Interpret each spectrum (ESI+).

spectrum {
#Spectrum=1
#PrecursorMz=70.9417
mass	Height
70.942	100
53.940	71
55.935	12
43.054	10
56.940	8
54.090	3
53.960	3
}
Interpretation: Likely inorganic or metal-containing ion. (p = 0.80). RT = 4 s

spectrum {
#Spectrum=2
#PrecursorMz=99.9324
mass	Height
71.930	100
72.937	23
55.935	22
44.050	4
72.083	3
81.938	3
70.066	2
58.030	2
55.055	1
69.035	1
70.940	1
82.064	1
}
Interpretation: Likely inorganic or metal-containing ion. (p = 0.80). RT = 5 s

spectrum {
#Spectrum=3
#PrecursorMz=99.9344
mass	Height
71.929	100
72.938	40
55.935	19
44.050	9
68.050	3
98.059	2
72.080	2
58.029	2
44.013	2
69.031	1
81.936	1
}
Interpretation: Likely inorganic or metal-containing ion. (p = 0.80). RT = 13 s

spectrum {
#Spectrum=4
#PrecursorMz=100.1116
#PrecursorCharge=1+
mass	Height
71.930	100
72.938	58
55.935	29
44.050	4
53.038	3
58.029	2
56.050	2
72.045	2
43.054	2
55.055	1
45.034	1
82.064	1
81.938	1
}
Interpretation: Best ion formula, uncertain: C6H14N+. This ion alone may not settle the call. Some main peaks are unassigned, so the spectrum may be mixed. RT = 16 s

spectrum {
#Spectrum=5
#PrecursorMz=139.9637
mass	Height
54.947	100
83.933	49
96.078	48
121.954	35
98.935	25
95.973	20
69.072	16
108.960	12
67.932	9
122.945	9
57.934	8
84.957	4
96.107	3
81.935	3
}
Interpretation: Likely inorganic or metal-containing ion. (p = 0.80). RT = 18 s

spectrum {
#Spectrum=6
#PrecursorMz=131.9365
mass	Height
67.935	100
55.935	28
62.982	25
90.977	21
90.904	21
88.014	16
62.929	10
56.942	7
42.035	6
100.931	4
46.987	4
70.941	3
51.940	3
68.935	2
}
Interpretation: Likely inorganic or metal-containing ion. (p = 0.80). RT = 21 s

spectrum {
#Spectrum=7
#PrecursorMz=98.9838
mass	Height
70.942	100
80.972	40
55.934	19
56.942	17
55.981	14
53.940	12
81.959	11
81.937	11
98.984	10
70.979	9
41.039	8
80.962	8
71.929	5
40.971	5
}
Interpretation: Likely inorganic or metal-containing ion. (p = 0.80). RT = 31 s

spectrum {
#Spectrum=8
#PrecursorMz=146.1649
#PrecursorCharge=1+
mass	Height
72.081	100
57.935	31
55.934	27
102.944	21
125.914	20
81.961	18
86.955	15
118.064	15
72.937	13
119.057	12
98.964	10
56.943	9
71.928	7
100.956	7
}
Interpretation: C7H20N3+; most likely C7H19N3 as [M+H]+. No structure assigned. Some main peaks are unassigned, so the spectrum may be mixed. RT = 32 s

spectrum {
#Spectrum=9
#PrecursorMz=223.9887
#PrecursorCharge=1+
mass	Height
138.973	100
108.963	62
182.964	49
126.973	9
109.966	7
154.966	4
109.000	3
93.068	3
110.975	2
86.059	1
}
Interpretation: Likely inorganic or metal-containing ion. (p = 0.80). RT = 36 s

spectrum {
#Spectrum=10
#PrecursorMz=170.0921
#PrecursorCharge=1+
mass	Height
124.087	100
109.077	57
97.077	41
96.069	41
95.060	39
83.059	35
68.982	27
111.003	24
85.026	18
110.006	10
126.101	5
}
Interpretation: Best ion formula, uncertain: C7H12N3O2+. This spectrum alone may not be enough to confirm it. (p = 0.67). RT = 44 s.
Peak assignments: 95.060 C5H7N2+ (C2H5NO2 lost); 97.077 C5H9N2+ (C2H3NO2 lost); 124.087 C6H10N3+ (CH2O2 lost)
Ranked candidates for C7H11N3O2 [M+H]+: 1-Methyl-L-histidine, Cn1cnc(CC(N)C(=O)O)c1 0.19; 3-methylhistidine, Cn1cncc1CC(N)C(=O)O 0.07; other 0.74

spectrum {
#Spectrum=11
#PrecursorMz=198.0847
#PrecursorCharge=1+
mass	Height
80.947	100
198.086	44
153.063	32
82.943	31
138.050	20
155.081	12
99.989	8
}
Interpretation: Best ion formula, uncertain: C6H13N3NaO3+. This spectrum alone may not be enough to confirm it. Some main peaks are unassigned, so the spectrum may be mixed. RT = 45 s

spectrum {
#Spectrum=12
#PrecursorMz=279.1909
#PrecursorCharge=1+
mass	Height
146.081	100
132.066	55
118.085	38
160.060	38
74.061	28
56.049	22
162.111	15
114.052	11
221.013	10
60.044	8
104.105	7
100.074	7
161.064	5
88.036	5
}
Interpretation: Small ions: 146.081 C6H12NO3+, 132.066 C5H10NO3+, 118.085 C5H12NO2+, 74.061 C3H8NO+, 60.044 C2H6NO+, 56.049 C3H6N+. Candidate ion formulas, none certain: C12H27N2O5+ (score 0.09, explains 54%). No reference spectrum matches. RT = 48 s

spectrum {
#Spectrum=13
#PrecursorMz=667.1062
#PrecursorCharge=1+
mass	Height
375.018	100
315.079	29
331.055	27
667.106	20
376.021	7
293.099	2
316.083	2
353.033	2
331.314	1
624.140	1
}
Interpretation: Candidate ion formulas, none certain: C33H24NaO14+ (score 0.09, explains 89%). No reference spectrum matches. RT = 50 s

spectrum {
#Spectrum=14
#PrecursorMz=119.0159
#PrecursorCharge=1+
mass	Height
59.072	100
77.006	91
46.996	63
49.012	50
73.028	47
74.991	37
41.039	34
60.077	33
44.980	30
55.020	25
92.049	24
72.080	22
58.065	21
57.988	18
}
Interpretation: Precursor loses C2H2O to 77.006. Small ions: 73.028 C3H5O2+, 41.039 C3H5+. No confident formula. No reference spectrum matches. RT = 51 s

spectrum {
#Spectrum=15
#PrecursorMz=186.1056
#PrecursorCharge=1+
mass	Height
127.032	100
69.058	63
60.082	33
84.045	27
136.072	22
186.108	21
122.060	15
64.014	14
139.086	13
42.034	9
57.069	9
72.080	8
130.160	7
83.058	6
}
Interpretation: C8H16N3S+; most likely C8H15N3S as [M+H]+. No structure assigned. (p = 0.88). RT = 52 s.
Peak assignments: 42.034 C2H4N+; 57.069 C4H9+; 60.082 C3H10N+; 72.080 C4H10N+; 127.032 C5H7N2S+ (C3H9N lost); 186.108 precursor

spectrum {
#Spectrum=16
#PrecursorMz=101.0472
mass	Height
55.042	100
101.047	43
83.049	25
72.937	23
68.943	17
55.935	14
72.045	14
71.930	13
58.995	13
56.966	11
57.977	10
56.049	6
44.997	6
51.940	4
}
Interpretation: Precursor loses CH2O2 to 55.042. Small ions: 72.045 C3H6NO+, 56.049 C3H6N+. No confident formula. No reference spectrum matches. RT = 58 s

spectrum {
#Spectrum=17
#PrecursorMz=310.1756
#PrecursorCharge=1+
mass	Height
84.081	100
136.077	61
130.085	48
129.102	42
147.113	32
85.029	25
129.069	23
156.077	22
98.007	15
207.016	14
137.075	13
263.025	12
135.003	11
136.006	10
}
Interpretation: C15H24N3O4+; most likely C15H23N3O4 as [M+H]+. No structure assigned. Likely class: Carboxylic acids and derivatives. (p = 0.85). RT = 63 s.
Peak assignments: 84.081 C5H10N+; 85.029 C4H5O2+; 129.069 C10H9+; 129.102 C6H13N2O+; 130.085 C6H12NO2+; 136.077 C8H10NO+; 147.113 C6H15N2O2+; 156.077 C6H10N3O2+
Ranked candidates for C15H23N3O4 [M+H]+: tyrosyllysine, NCCCCC(NC(=O)C(N)Cc1ccc(O)cc1)C(=O)O 0.45; H-Lys-Tyr-OH, NCCCCC(N)C(=O)NC(Cc1ccc(O)cc1)C(=O)O 0.12; other 0.43

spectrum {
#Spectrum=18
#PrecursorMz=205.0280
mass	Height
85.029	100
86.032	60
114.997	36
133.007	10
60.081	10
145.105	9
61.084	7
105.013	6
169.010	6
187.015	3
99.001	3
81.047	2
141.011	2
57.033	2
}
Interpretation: Small ions: 85.029 C4H5O2+. Often a marker: 85.029 (the acylcarnitine marker); isomers are possible. No confident formula. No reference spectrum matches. RT = 67 s

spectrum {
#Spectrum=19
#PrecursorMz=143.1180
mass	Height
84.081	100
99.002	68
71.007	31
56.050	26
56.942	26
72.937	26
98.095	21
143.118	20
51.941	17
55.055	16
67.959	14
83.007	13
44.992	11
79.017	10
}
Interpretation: Ion formula C7H15N2O+; adduct and structure open. Some main peaks are unassigned, so the spectrum may be mixed. RT = 70 s

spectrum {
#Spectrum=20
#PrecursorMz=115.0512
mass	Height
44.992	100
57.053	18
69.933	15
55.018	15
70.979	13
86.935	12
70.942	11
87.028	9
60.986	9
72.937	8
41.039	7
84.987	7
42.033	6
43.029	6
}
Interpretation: Small ions: 55.018 C3H3O+, 42.033 C2H4N+, 41.039 C3H5+. No confident formula. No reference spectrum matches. RT = 71 s

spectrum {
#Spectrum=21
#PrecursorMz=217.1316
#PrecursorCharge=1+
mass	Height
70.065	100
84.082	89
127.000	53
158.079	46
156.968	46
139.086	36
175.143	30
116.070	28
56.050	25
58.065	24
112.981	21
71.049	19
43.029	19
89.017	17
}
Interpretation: Small ions: 84.082 C5H10N+, 70.065 C4H8N+, 58.065 C3H8N+, 56.050 C3H6N+. Often a marker: 84.082 (lysine or pipecolate immonium), 70.065 (proline immonium); isomers are possible. No confident formula. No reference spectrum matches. RT = 71 s

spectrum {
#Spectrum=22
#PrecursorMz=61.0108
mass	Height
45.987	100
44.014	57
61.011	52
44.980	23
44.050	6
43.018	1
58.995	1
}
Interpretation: Best ion formula, uncertain: C2H5S+. May be an in-source fragment. (p = 0.68). RT = 73 s.
Peak assignments: 44.980 CHS+ (CH4 lost); 61.011 precursor

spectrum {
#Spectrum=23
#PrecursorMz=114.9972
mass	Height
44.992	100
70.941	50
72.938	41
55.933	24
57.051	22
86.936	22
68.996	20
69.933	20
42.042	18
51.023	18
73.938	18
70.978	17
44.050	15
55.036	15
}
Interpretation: No confident formula. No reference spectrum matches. RT = 77 s

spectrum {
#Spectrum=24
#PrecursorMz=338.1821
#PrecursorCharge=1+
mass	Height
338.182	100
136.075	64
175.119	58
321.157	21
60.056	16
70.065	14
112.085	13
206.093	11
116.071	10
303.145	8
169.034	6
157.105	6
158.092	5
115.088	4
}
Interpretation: Likely Kyotorphin, N=C(N)NCCCC(NC(=O)C(N)Cc1ccc(O)cc1)C(=O)O or a close isomer (C15H23N5O4, [M+H]+). (p = 0.79). RT = 78 s.
Peak assignments: 70.065 C4H8N+; 116.071 C5H10NO2+; 136.075 C8H10NO+; 158.092 C6H12N3O2+; 175.119 C6H15N4O2+; 206.093 C10H12N3O2+; 303.145 C15H19N4O3+ (H2O + NH3 lost); 321.157 C15H21N4O4+ (NH3 lost); 338.182 precursor
Ranked candidates for C15H23N5O4 [M+H]+: Kyotorphin, N=C(N)NCCCC(NC(=O)C(N)Cc1ccc(O)cc1)C(=O)O 0.79; other 0.21

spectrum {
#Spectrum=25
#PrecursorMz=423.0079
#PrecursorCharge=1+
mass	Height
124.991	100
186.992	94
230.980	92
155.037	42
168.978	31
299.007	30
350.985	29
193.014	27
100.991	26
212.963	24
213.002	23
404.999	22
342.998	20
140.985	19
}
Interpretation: Likely metal adduct ion. (p = 0.51). RT = 79 s

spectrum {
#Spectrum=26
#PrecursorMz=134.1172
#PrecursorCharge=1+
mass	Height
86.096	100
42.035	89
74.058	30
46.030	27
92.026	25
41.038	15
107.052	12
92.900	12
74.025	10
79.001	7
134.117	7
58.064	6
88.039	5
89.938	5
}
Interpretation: C6H16NO2+; most likely C6H15NO2 as [M+H]+. No structure assigned. (p = 0.87). RT = 79 s.
Peak assignments: 41.038 C3H5+ (C3H11NO2 lost); 42.035 C2H4N+ (C4H12O2 lost); 58.064 C3H8N+ (C3H8O2 lost); 86.096 C5H12N+ (CH4O2 lost); 134.117 precursor

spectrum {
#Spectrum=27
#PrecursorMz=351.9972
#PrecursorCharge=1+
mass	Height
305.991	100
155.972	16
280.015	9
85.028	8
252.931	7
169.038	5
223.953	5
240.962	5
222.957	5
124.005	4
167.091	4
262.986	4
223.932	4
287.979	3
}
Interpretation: Precursor loses CH2O2 to 305.991. Small ions: 85.028 C4H5O2+. No confident formula. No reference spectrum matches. RT = 86 s

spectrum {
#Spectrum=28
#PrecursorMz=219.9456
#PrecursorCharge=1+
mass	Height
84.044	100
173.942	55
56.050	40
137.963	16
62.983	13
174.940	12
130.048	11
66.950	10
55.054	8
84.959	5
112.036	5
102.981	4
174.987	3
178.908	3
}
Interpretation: No confident formula. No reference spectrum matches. RT = 89 s

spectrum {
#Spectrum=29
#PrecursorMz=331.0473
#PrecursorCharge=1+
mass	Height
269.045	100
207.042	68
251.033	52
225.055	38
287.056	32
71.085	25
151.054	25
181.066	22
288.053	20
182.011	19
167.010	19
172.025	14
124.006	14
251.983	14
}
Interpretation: Precursor loses CO2 to 287.056. Small ions: 71.085 C5H11+. Candidate ion formulas, none certain: C12H10F3N4O2S+ (score 0.10, explains 87%). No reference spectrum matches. RT = 91 s

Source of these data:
Species: Homo sapiens
Instrument: 6545 Q-TOF LC/MS
This injection: dose: 5 uL injection; method: reversed-phase LC
Title: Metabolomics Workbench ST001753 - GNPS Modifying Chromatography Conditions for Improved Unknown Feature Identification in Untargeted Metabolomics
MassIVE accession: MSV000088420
